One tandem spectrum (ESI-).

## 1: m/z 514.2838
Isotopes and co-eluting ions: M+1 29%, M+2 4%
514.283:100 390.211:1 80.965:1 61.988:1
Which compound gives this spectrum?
Best ion formula, uncertain: C26H44NO7S-. This scan alone may not settle the call. tR 223 s. Collision energy 30.
Assigned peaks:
  m/z 514.283 C26H44NO7S- (precursor)
  m/z 80.965 HO3S-

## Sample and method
Sample origin: Mus musculus
Mass spectrometer: Thermo Orbitrap Exploris 120
Time: 8 weeks
Strain: C57BL/6J
Material: ileal contents
Dose: 12 mg/kg
Treatment: sodium fluoride (gavage)
Extract: 80% methanol-water
Title: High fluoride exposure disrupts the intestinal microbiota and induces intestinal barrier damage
